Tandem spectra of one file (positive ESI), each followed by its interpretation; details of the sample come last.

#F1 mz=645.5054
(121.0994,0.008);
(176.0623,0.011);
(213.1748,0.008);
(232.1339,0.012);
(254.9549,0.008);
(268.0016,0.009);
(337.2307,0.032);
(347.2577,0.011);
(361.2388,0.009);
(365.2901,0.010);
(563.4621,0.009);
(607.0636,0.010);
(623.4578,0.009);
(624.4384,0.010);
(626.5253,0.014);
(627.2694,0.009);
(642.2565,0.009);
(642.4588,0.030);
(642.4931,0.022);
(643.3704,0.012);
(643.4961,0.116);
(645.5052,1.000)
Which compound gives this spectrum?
Ion formula probably C40H69O6+. A better scan would help confirm this. tR 12.6 min.

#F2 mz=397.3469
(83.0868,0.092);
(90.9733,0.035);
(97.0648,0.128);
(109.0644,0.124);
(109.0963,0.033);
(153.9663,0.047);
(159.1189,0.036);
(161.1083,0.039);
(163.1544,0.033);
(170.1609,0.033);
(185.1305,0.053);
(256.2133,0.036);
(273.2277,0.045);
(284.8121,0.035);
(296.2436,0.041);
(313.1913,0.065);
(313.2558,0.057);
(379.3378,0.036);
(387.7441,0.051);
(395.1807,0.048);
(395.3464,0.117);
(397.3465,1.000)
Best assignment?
Ion formula probably C28H45O+. tR 12.6 min.

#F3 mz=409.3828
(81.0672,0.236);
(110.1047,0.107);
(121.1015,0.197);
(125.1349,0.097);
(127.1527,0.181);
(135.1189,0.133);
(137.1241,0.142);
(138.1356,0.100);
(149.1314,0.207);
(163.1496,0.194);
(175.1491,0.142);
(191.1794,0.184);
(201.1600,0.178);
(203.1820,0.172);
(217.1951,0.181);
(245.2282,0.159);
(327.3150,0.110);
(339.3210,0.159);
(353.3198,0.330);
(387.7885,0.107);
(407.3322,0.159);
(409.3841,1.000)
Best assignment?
Ion formula probably C30H49+. tR 12.6 min.

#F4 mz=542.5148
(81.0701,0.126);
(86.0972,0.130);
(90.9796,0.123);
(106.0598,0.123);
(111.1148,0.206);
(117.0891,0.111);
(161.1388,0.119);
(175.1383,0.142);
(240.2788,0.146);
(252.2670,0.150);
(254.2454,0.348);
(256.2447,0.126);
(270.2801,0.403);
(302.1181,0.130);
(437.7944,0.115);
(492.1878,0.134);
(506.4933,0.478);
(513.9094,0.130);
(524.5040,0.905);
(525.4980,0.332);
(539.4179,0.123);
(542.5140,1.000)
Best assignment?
Ion formula C33H68NO4+; adduct and structure open. tR 12.7 min.

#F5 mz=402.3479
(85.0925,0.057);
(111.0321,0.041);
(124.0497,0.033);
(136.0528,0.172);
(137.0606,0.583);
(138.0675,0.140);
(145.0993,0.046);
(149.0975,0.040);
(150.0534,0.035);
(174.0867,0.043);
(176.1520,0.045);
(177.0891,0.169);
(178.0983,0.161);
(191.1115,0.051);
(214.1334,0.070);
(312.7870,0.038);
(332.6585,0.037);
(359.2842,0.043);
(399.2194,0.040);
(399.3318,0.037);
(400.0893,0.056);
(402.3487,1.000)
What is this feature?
Small ions: 174.0867 C6H12N3O3+, 124.0497 C5H6N3O+. No confident formula. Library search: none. tR 12.8 min.

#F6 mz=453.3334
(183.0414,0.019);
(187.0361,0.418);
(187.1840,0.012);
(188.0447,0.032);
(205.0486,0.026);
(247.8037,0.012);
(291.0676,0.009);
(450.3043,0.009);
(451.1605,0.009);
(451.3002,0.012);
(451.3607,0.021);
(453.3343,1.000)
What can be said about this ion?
Ranked ion formulas (unconfirmed): C23H50O6P+ (score 0.43, explains 43%). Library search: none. tR 12.8 min.

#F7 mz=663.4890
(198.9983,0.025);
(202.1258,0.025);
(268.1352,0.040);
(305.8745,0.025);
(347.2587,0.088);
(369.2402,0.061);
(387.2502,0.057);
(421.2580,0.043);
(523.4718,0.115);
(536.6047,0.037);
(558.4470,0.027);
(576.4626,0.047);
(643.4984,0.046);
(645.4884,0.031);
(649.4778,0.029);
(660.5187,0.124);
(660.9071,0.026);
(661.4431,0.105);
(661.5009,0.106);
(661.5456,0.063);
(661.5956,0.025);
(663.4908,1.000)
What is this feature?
Ion formula probably C36H68N2NaO7+. Another ion of the same compound would help confirm this. tR 12.9 min.

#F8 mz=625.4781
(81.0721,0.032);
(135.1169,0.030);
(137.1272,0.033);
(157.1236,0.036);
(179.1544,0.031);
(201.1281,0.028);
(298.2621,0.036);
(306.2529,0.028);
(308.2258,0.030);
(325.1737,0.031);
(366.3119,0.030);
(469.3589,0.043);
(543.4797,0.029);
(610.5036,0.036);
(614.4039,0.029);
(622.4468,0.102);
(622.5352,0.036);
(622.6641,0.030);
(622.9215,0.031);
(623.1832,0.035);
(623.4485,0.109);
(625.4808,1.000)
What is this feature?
Ion formula probably C38H66NaO5+. Another ion of the same compound would help confirm this. tR 12.9 min.

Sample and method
Source: Mus musculus
Instrument: maXis
Preparation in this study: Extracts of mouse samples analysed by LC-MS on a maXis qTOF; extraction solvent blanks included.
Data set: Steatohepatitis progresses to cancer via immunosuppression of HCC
Tags: HCC, NAFLD, NASH
